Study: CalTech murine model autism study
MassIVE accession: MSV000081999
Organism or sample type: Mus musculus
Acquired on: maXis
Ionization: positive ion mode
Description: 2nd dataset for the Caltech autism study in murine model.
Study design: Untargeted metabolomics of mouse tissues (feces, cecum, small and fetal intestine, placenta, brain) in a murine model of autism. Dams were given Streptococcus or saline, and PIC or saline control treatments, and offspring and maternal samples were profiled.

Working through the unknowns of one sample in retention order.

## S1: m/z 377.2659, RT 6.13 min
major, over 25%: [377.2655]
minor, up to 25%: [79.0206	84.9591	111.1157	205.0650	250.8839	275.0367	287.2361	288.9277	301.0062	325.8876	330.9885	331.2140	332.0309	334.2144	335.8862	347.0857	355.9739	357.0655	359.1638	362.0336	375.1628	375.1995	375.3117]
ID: The ion is C21H38NaO4+. Another ion of the same compound would help confirm this.

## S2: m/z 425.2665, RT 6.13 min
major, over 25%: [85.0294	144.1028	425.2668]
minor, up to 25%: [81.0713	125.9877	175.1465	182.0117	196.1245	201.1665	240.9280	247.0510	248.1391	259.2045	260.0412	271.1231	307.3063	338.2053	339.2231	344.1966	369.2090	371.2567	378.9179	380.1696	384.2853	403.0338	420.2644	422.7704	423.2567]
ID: Best ion formula, uncertain: C27H37O4+. A better scan would help confirm this.

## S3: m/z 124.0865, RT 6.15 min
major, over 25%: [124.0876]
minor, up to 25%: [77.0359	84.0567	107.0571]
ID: C6H10N3+; most likely C6H9N3 as [M+H]+. No structure assigned.

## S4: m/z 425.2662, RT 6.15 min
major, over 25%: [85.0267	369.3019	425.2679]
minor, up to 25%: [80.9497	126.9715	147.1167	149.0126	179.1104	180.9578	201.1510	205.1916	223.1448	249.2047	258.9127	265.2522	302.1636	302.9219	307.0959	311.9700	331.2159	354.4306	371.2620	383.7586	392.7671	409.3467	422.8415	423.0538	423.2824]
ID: Best ion formula, uncertain: C27H37O4+. A better scan would help confirm this. Much of the strong signal is not assigned to this ion.

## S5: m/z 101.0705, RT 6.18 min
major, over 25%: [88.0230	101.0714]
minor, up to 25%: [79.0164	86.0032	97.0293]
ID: C4H9N2O+; most likely C4H8N2O as [M+H]+. No structure assigned.

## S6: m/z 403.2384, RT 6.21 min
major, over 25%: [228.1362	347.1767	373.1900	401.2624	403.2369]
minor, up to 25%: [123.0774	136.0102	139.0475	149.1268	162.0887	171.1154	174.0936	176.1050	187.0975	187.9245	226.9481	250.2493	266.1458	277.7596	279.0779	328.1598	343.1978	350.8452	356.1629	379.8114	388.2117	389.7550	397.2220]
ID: Neutral losses: C4H8 to 347.1767. Small ions: 149.1268 C6H17N2O2+. No formula scored well. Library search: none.

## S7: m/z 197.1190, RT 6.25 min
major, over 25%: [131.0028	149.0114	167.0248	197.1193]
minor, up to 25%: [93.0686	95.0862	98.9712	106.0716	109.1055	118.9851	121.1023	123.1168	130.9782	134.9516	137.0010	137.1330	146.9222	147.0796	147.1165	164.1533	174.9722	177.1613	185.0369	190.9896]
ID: Small ions: 147.1165 C11H15+, 137.1330 C10H17+, 123.1168 C9H15+, 95.0862 C7H11+. No formula scored well. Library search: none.

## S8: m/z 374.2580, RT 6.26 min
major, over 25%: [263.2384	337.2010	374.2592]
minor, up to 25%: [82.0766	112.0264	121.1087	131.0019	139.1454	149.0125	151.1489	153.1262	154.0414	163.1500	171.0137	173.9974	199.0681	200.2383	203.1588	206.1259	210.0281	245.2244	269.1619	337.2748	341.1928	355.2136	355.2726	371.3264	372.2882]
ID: Small ions: 151.1489 C11H19+. No formula scored well. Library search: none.

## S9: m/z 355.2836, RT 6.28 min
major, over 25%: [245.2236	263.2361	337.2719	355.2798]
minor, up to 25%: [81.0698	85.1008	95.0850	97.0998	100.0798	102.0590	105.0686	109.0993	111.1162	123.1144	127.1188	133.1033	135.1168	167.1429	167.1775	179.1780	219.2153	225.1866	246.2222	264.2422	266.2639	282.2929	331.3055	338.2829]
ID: Neutral losses: H2O to 337.2719. Small ions: 135.1168 C10H15+, 111.1162 C8H15+, 97.0998 C7H13+, 95.0850 C7H11+, 81.0698 C6H9+. No formula scored well. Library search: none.

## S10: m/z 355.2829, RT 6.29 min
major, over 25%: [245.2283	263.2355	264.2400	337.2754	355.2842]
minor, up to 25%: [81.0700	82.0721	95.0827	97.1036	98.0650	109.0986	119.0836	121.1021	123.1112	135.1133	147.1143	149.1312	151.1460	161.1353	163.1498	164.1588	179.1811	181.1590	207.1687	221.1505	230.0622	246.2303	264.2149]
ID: Probably MG 18:2, C21H38O4, as [M+H]+.
Fragment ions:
  81.0700: C6H9+
  121.1021: C9H13+
  149.1312: C11H17+
  181.1590: C12H21O+
  263.2355: C18H31O+
  337.2754: C21H37O3+
  355.2842: C21H39O4+ (precursor)

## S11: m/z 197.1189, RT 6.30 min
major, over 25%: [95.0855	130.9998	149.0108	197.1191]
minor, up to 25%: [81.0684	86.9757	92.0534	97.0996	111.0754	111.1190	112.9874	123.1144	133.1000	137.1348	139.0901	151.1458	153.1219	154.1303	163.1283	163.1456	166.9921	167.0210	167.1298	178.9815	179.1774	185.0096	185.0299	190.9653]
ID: Neutral losses: C3H2O3 to 111.1190. Small ions: 95.0855 C7H11+. No formula scored well. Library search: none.

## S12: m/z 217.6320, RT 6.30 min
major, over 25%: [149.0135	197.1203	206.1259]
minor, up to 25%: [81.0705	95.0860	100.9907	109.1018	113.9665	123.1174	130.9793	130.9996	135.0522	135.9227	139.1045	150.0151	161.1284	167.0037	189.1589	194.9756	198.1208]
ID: No formula scored well. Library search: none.

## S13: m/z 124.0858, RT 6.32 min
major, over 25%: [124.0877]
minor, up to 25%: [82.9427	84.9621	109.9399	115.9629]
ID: Best ion formula, uncertain: C6H10N3+. A better scan would help confirm this.

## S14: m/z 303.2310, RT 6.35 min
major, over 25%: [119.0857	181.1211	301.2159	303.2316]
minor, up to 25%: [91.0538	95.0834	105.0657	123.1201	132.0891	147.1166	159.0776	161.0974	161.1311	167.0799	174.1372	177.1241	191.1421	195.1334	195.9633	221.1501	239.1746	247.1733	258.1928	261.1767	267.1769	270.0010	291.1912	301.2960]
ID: The ion is C20H31O2+.

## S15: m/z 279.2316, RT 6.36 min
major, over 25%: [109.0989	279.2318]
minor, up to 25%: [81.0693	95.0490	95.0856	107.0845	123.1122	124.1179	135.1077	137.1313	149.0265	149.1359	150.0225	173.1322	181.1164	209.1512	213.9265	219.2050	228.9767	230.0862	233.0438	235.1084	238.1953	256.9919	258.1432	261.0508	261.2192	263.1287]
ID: The ion is C18H31O2+.

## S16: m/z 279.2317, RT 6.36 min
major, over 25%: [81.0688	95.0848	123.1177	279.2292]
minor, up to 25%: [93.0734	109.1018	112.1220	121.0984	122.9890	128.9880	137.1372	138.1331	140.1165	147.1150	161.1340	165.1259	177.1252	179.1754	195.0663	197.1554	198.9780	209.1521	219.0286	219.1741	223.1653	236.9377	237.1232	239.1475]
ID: The ion is C18H31O2+.

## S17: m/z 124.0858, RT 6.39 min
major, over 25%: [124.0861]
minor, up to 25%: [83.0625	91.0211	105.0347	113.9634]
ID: Best ion formula, uncertain: C6H10N3+. A better scan would help confirm this.

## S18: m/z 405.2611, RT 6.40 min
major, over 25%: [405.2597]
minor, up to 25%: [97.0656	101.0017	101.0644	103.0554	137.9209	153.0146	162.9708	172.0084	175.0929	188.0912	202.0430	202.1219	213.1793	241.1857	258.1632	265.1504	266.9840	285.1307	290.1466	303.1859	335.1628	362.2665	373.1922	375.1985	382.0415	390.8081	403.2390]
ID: Small ions: 97.0656 C6H9O+. No formula scored well. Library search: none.

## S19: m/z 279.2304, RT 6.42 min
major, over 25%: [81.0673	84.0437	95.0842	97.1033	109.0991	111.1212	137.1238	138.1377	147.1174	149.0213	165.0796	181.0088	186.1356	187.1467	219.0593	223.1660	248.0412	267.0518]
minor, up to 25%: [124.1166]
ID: Neutral losses: C4H8 to 223.1660. Small ions: 147.1174 C11H15+. No formula scored well. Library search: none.
